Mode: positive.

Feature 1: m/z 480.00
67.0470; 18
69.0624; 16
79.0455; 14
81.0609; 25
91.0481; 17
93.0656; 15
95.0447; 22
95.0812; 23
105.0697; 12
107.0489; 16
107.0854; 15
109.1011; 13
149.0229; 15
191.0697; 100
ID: By mass alone: 109.1011 C8H13+, 107.0854 C8H11+, 107.0489 C7H7O+, 105.0697 C8H9+. Elutes at 19.4 min.

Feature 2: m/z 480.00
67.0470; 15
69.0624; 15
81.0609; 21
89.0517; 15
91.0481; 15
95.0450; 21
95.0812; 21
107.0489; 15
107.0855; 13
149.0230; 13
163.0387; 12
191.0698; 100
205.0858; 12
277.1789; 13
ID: By mass alone: 149.0230 C8H5O3+, 107.0855 C8H11+, 107.0489 C7H7O+. Elutes at 19.4 min.

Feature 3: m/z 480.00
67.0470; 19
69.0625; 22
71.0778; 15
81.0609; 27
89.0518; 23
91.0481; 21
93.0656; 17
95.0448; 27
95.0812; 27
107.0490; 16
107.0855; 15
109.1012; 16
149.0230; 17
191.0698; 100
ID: By mass alone: 149.0230 C8H5O3+, 109.1012 C8H13+, 107.0855 C8H11+, 107.0490 C7H7O+. Elutes at 19.4 min.

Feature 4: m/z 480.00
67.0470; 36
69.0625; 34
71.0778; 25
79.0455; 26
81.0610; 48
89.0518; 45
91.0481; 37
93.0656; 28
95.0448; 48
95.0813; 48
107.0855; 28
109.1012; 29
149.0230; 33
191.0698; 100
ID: By mass alone: 149.0230 C8H5O3+, 109.1012 C8H13+, 107.0855 C8H11+. Elutes at 19.5 min.

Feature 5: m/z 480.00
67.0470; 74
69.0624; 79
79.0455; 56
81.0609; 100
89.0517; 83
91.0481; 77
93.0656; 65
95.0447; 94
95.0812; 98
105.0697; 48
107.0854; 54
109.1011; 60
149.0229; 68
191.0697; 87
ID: By mass alone: 109.1011 C8H13+, 107.0854 C8H11+, 105.0697 C8H9+. Elutes at 19.5 min.

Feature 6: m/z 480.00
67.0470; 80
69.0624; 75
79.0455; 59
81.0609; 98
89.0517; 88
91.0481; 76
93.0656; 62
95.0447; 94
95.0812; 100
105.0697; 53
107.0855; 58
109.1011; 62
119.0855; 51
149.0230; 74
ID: By mass alone: 149.0230 C8H5O3+, 119.0855 C9H11+, 109.1011 C8H13+, 107.0855 C8H11+, 105.0697 C8H9+. Elutes at 19.5 min.

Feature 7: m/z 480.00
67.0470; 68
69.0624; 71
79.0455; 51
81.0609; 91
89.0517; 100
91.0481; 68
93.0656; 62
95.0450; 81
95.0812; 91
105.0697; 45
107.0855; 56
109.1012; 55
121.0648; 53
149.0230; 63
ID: By mass alone: 149.0230 C8H5O3+, 121.0648 C8H9O+, 109.1012 C8H13+, 107.0855 C8H11+, 105.0697 C8H9+. Elutes at 19.5 min.

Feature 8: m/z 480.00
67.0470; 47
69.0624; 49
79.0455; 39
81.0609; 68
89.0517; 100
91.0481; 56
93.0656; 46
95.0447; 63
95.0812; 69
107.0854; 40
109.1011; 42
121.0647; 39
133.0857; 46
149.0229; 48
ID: By mass alone: 133.0857 C6H13O3+, 121.0647 C8H9O+, 109.1011 C8H13+, 107.0854 C8H11+. Elutes at 19.5 min.

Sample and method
Study organism: Water
Preparation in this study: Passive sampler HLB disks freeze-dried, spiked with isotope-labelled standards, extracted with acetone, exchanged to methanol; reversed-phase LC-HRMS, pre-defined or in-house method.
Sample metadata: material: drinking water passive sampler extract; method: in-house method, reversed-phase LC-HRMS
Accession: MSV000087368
